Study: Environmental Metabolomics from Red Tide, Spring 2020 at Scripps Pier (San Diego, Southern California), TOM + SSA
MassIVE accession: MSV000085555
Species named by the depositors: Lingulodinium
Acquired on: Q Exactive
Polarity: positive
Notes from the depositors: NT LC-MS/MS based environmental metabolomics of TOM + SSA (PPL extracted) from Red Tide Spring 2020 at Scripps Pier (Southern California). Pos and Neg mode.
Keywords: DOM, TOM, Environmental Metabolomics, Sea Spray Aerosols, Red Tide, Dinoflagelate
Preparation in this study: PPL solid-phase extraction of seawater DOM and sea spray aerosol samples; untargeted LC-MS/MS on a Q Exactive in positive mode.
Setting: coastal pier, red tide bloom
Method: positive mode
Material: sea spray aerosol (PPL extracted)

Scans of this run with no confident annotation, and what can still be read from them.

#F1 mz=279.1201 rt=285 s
93.070   2 "C7H9+"; 95.050   3 "C6H7O+"; 95.086   2 "C7H11+"; 99.045   5 "C5H7O2+"; 109.065   3 "C7H9O+"; 123.081   2; 135.081   2; 149.024   4 "C8H5O3+"; 155.071   2 "C8H11O3+"; 163.075   4 "C10H11O2+"; 191.105   3 "C10H16NaO2+ (loss of C3H4O3)"; 199.096   6 "C10H15O4+ (loss of C3H5NaO)"; 219.057   8; 219.101   4; 219.138   4; 233.116   3 "C12H18NaO3+ (loss of CH2O2)"; 235.130   2 "C12H20NaO3+ (loss of CO2)"; 243.138   2; 247.116   4; 261.112   4; 261.147   3; 279.121   100 "precursor"
Annotation?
Likely formula C13H20O5 ([M+Na]+, ion C13H20NaO5+). Confidence 0.94.

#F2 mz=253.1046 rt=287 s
81.071   9 "C6H9+"; 93.070   9 "C7H9+"; 99.045   12 "C5H7O2+"; 107.086   11 "C8H11+"; 109.065   13 "C7H9O+"; 119.086   13 "C9H11+"; 123.081   11; 133.101   13; 135.080   10; 147.117   12; 149.096   10 "C10H13O+"; 175.112   16; 177.091   15 "C11H13O2+ (loss of H5NaO3)"; 189.127   13; 193.085   17 "C9H14NaO3+ (loss of C2H4O2)"; 193.122   15; 195.101   13 "C11H15O3+ (loss of H3NaO2)"; 207.101   11; 217.122   20; 235.097   12; 235.133   34; 253.105   100 "precursor"
What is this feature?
Likely formula C11H18O5 ([M+Na]+, ion C11H18NaO5+). This scan alone may not settle the call. Confidence 0.77.

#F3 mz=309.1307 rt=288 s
81.070   4 "C6H9+"; 83.050   3 "C5H7O+"; 95.050   3 "C6H7O+"; 95.086   3 "C7H11+"; 97.065   3 "C6H9O+"; 99.045   5 "C5H7O2+"; 101.060   3 "C5H9O2+"; 105.070   3 "C8H9+"; 107.086   3 "C8H11+"; 109.065   4 "C7H9O+"; 121.065   3 "C8H9O+"; 123.080   3; 135.080   3; 151.075   5 "C9H11O2+"; 193.085   3 "C9H14NaO3+"; 211.096   6 "C11H15O4+ (loss of C3H7NaO2)"; 249.111   4 "C12H18NaO4+ (loss of C2H4O2)"; 251.089   4 "C11H16NaO5+ (loss of C3H6O)"; 251.125   3 "C12H20NaO4+ (loss of C2H2O2)"; 291.121   10 "C14H20NaO5+ (loss of H2O)"; 291.158   8; 309.131   100 "precursor"
What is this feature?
Likely formula C14H22O6 ([M+Na]+, ion C14H22NaO6+). Confidence 0.75.

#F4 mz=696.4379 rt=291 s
87.045   16 "C4H7O2+"; 89.060   100 "C4H9O2+"; 107.071   2; 117.091   2; 131.070   4 "C6H11O3+"; 133.086   64; 175.096   1; 177.112   14 "C8H17O4+"; 219.122   1; 221.138   2; 309.190   1; 679.406   2
Which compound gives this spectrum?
[M+NH4]+ of C30H62O16, probably HO-PEG15-OH, OCCOCCOCCOCCOCCOCCOCCOCCOCCOCCOCCOCCOCCOCCOCCO. Confidence 0.89.
Possible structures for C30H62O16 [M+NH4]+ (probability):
  0.89 HO-PEG15-OH, OCCOCCOCCOCCOCCOCCOCCOCCOCCOCCOCCOCCOCCOCCOCCO
  0.11 not listed

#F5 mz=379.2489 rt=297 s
80.055   12; 87.045   12 "C4H7O2+"; 89.060   100; 90.064   3; 95.050   2; 95.086   2; 99.045   2; 102.068   14; 107.086   2; 113.060   2; 124.081   7; 131.071   3; 133.086   57; 146.094   3; 155.099   5; 177.112   21; 199.126   4; 221.139   4; 239.149   2; 283.176   3; 321.132   2; 361.164   4
What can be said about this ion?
Best ion formula, uncertain: C22H35O5+. Confidence 0.74.

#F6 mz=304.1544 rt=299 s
82.066   13 "C5H8N+"; 97.065   4; 99.045   6 "C5H7O2+"; 105.034   6 "C7H5O+"; 107.086   5 "C8H11+"; 108.081   4 "C7H10N+"; 109.065   5 "C7H9O+"; 113.060   4; 123.081   6; 150.091   7 "C9H12NO+"; 153.091   6 "C9H13O2+"; 167.107   5 "C10H15O2+"; 169.086   7 "C9H13O3+"; 182.118   100 "C10H16NO2+"; 191.107   6 "C12H15O2+"; 205.122   7 "C13H17O2+ (loss of C4H5NO2)"; 209.118   5 "C12H17O3+ (loss of C5H5NO)"; 233.117   10 "C14H17O3+ (loss of C3H5NO)"; 233.153   4 "C15H21O2+ (loss of C2HNO2)"; 251.128   14 "C14H19O4+ (loss of C3H3N)"; 269.138   8; 304.154   83 "precursor"
Annotation?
[M+H]+ of C17H21NO4; probably Cocaine, COC(=O)C1C(OC(=O)c2ccccc2)CC2CCC1N2C or a near isomer. Confidence 0.74.
Possible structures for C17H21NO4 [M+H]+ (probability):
  0.36 Cocaine, COC(=O)C1C(OC(=O)c2ccccc2)CC2CCC1N2C
  0.05 COC(=O)C1(OC(=O)c2ccccc2)CC2CCC(C1)N2C
  0.59 not listed

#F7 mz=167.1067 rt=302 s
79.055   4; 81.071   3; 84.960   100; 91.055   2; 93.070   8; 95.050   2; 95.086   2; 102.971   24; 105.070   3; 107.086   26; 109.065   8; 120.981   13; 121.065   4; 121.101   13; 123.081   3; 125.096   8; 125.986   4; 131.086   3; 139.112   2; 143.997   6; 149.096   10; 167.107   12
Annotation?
Likely formula C10H14O2 ([M+H]+, ion C10H15O2+). Much of the strong signal is not assigned to this ion.

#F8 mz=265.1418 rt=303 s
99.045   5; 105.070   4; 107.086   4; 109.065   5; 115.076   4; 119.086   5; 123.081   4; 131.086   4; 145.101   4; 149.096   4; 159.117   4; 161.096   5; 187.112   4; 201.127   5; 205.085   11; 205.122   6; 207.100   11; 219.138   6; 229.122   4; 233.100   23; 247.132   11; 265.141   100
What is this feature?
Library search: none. No confident formula. Losses from the precursor: H2O to 247.132, CH2O2 to 219.138, C2H4O2 to 205.122, CH2O2 + H2O to 201.127. Low-mass fragments fit 161.096 C11H13O+, 159.117 C12H15+, 149.096 C10H13O+, 145.101 C11H13+, 131.086 C10H11+, 119.086 C9H11+, 115.076 C6H11O2+, 109.065 C7H9O+, 107.086 C8H11+, 105.070 C8H9+, 99.045 C5H7O2+.

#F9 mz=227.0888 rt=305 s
81.070   21 "C6H9+"; 93.070   29 "C7H9+"; 95.050   18 "C6H7O+"; 95.086   24 "C7H11+"; 97.065   21 "C6H9O+"; 99.044   56 "C5H7O2+"; 107.086   40 "C8H11+"; 109.065   30 "C7H9O+"; 111.081   19 "C7H11O+"; 113.060   21 "C6H9O2+"; 121.101   54; 123.081   37; 125.060   18 "C7H9O2+"; 145.101   34; 149.096   37; 163.112   55; 167.107   44; 173.096   20; 181.122   33; 191.107   76; 209.117   64; 227.089   100 "precursor"
Which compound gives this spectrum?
Likely formula C9H16O5 ([M+Na]+, ion C9H16NaO5+). This ion alone may not settle the call. Confidence 0.83.

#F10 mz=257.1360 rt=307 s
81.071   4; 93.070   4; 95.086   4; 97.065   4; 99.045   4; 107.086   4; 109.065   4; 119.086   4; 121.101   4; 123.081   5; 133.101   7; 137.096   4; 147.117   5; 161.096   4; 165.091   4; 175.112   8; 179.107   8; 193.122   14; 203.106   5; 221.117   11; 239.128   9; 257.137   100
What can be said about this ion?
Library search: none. No confident formula. Low-mass fragments fit 147.117 C11H15+, 119.086 C9H11+, 107.086 C8H11+, 95.086 C7H11+, 93.070 C7H9+.

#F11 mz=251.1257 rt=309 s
81.070   5 "C6H9+"; 93.070   5 "C7H9+"; 95.050   5 "C6H7O+"; 95.086   6 "C7H11+"; 101.060   24 "C5H9O2+"; 102.063   19; 105.070   5 "C8H9+"; 107.086   8 "C8H11+"; 109.065   7 "C7H9O+"; 119.086   7 "C9H11+"; 123.081   7; 135.081   5; 145.101   8 "C11H13+"; 147.117   5 "C11H15+"; 149.096   6 "C10H13O+"; 159.117   5 "C12H15+ (loss of H5NaO4)"; 163.111   10; 191.107   8 "C12H15O2+ (loss of H5NaO2)"; 205.122   9; 233.117   13; 233.154   19; 251.126   100 "precursor"
Which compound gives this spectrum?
Likely formula C12H20O4 ([M+Na]+, ion C12H20NaO4+). This scan alone may not settle the call. Confidence 0.72.

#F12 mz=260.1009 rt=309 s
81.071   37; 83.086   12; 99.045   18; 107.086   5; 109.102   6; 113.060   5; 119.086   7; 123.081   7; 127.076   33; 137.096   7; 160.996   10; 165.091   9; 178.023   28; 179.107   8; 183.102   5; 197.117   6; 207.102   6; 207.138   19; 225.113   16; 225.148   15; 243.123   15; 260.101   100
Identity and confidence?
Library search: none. No confident formula. Low-mass fragments fit 137.096 C9H13O+, 127.076 C7H11O2+, 113.060 C6H9O2+, 109.102 C8H13+, 107.086 C8H11+, 99.045 C5H7O2+, 83.086 C6H11+, 81.071 C6H9+.

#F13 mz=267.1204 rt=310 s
93.070   7 "C7H9+"; 95.086   6 "C7H11+"; 99.045   9 "C5H7O2+"; 107.086   6 "C8H11+"; 109.065   7 "C7H9O+"; 119.086   7 "C9H11+"; 123.081   9; 133.101   6; 135.081   6; 145.101   7 "C11H13+"; 149.096   8 "C10H13O+"; 161.096   7 "C11H13O+"; 189.128   8; 191.106   8 "C12H15O2+ (loss of H5NaO3)"; 203.143   7; 207.100   17 "C10H16NaO3+ (loss of C2H4O2)"; 209.117   19 "C12H17O3+ (loss of H3NaO2)"; 221.117   6; 231.138   14; 249.112   12; 249.149   23; 267.121   100 "precursor"
Best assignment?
Likely formula C12H20O5 ([M+Na]+, ion C12H20NaO5+). This scan alone may not settle the call. Confidence 0.70.

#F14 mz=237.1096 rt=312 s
99.045   7 "C5H7O2+"; 107.086   8 "C8H11+"; 109.065   10 "C7H9O+"; 119.086   8 "C9H11+"; 123.081   8; 131.086   8 "C10H11+"; 133.101   8; 135.081   8; 137.096   12 "C9H13O+"; 145.101   7 "C11H13+ (loss of H5NaO4)"; 149.096   10 "C10H13O+ (loss of CH5NaO3)"; 159.117   12; 161.096   9 "C11H13O+ (loss of H5NaO3)"; 173.133   7; 177.091   10 "C11H13O2+ (loss of H5NaO2)"; 177.127   17; 179.106   16 "C11H15O2+ (loss of H3NaO2)"; 191.107   10; 201.127   8; 219.102   11; 219.138   18; 237.110   100 "precursor"
Annotation?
Best ion formula, uncertain: C11H18NaO4+. Confidence 0.59.

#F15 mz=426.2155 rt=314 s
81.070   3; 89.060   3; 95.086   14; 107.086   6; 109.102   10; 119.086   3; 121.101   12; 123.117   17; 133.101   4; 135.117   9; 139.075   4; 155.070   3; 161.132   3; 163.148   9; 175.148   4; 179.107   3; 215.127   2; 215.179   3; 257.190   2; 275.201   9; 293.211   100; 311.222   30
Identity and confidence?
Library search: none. Ranked ion formulas (unconfirmed): C21H33ClN3O4+ (score 0.15, explains 100%). Low-mass fragments fit 163.148 C12H19+, 135.117 C10H15+, 123.117 C9H15+, 109.102 C8H13+, 107.086 C8H11+, 95.086 C7H11+.

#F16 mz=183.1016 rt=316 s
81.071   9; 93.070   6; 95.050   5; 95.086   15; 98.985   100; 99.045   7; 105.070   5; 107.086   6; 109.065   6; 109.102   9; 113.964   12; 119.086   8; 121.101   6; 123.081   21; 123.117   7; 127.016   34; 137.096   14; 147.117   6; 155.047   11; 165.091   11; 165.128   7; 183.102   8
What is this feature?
Likely formula C10H14O3 ([M+H]+, ion C10H15O3+). Much of the strong signal is not assigned to this ion.

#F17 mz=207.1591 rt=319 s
83.086   7 "C6H11+"; 89.060   100 "C4H9O2+"; 93.070   3; 101.097   8 "C6H13O+"; 105.070   5 "C8H9+"; 107.071   3; 107.086   3; 119.086   7 "C9H11+ (loss of CH12O4)"; 123.081   3; 133.086   14; 133.101   5; 147.044   3; 147.080   5; 147.117   6; 149.096   8; 151.097   8 "C6H15O4+ (loss of C4H8)"; 161.096   6; 161.133   4; 165.091   3; 189.055   4; 189.091   5; 189.127   6
Identity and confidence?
[M+H]+ of C10H22O4; probably Triethylene glycol monobutyl ether, CCCCOCCOCCOCCO or a near isomer. Class: Organooxygen compounds. Confidence 0.73.
Possible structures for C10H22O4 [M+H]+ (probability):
  0.27 Triethylene glycol monobutyl ether, CCCCOCCOCCOCCO
  0.73 not listed

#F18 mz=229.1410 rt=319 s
81.070   5 "C6H9+"; 85.065   3 "C5H9O+"; 93.070   4 "C7H9+"; 95.086   5 "C7H11+"; 99.044   5 "C5H7O2+"; 105.070   4 "C8H9+"; 107.086   7 "C8H11+"; 109.065   6 "C7H9O+"; 109.102   6 "C8H13+"; 119.086   4 "C9H11+"; 123.081   5; 133.101   4; 137.096   3 "C9H13O+ (loss of CH9NaO3)"; 147.117   11; 151.112   5 "C10H15O+ (loss of H7NaO3)"; 165.091   4; 165.128   5; 169.086   3; 175.112   4; 193.122   11; 211.133   6; 229.141   100 "precursor"
Which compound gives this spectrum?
The ion is C10H22NaO4+. This ion alone may not settle the call. Confidence 0.98.

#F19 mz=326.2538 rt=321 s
81.070   1; 95.050   2; 97.065   2; 99.045   2; 99.081   4 "C6H11O+"; 101.097   3; 107.086   1; 115.076   8 "C6H11O2+"; 117.091   100 "C6H13O2+"; 135.102   1; 151.037   1; 151.076   1; 175.133   32 "C9H19O3+"; 193.143   7 "C9H21O4+"; 233.175   7 "C12H25O4+ (loss of C3H11NO2)"; 251.185   4; 291.160   2; 308.154   1; 309.227   49 "C15H33O6+ (loss of NH3)"
Identity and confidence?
[M+NH4]+ of C15H32O6; a weak lead is PPG (5), CC(O)COC(C)COC(C)COC(C)COC(C)CO or something close to it. Confidence 0.57.
Possible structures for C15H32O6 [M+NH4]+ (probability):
  0.33 PPG (5), CC(O)COC(C)COC(C)COC(C)COC(C)CO
  0.22 OCCCOCCCOCCCOCCCOCCCO
  0.06 CC(O)COCC(C)OCC(C)OCC(C)OCC(C)O (in silico)
  0.04 CC(O)COC(C)COCC(C)OCC(C)OCC(C)O
  0.03 CC(O)COCC(C)OC(C)COCC(C)OC(C)CO
  0.32 not listed

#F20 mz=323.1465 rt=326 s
81.071   3 "C6H9+"; 93.070   3 "C7H9+"; 95.050   3 "C6H7O+"; 95.086   3 "C7H11+"; 99.045   7 "C5H7O2+"; 107.086   3 "C8H11+"; 109.065   5 "C7H9O+"; 111.081   3 "C7H11O+"; 113.060   4 "C6H9O2+"; 123.080   5; 131.070   7 "C6H11O3+"; 151.075   4 "C9H11O2+"; 165.091   3 "C10H13O2+"; 207.100   5 "C10H16NaO3+"; 219.099   6 "C11H16NaO3+"; 261.146   3 "C14H22NaO3+ (loss of CH2O3)"; 263.091   3; 263.125   4; 265.106   3 "C12H18NaO5+ (loss of C3H6O)"; 305.138   9; 305.175   4; 323.148   100 "precursor"
Annotation?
Best ion formula, uncertain: C15H24NaO6+. Confidence 0.82.

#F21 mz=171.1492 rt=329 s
79.055   2; 81.071   1; 83.050   2; 83.086   14 "C6H11+ (loss of C3H8N2O)"; 88.953   1; 89.071   77 "C3H9N2O+ (loss of C6H10)"; 93.070   3; 95.050   1; 97.065   2; 97.102   1; 99.044   1; 107.086   4 "C8H11+ (loss of CH8N2O)"; 109.065   1; 109.101   1; 111.044   5; 111.081   3 "C7H11O+ (loss of C2H8N2)"; 125.060   2; 125.096   5 "C8H13O+ (loss of CH6N2)"; 135.081   1; 153.055   1; 153.091   4; 171.149   100 "precursor"
Identity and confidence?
Likely formula C9H18N2O ([M+H]+, ion C9H19N2O+). Confidence 0.90.
Possible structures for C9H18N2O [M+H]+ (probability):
  0.25 3-Cyclohexyl-1,1-dimethylurea, CN(C)C(=O)NC1CCCCC1
  0.05 1-Cyclohexyl-3-ethylurea, CCNC(=O)NC1CCCCC1
  0.70 not listed

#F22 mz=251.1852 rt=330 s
89.060   100 "C4H9O2+"; 93.070   7 "C7H9+"; 99.044   7 "C5H7O2+"; 101.097   8 "C6H13O+"; 107.086   8 "C8H11+"; 109.065   9 "C7H9O+"; 123.081   10; 133.086   26; 133.101   7; 145.101   10; 145.122   10 "C8H17O2+"; 147.117   8 "C11H15+"; 149.096   7 "C10H13O+"; 163.112   7 "C11H15O+ (loss of CH12O4)"; 173.132   7; 191.106   10; 195.123   7 "C8H19O5+ (loss of C4H8)"; 205.122   8; 215.143   7; 233.117   12; 233.153   17; 251.185   8 "precursor"
What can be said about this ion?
[M+H]+ of C12H26O5; a weak lead is Tetraethyleneglycol monobutyl ether, CCCCOCCOCCOCCOCCO or something close to it. Class: Organooxygen compounds. Confidence 0.57.
Possible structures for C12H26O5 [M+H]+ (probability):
  0.41 Tetraethyleneglycol monobutyl ether, CCCCOCCOCCOCCOCCO
  0.59 not listed
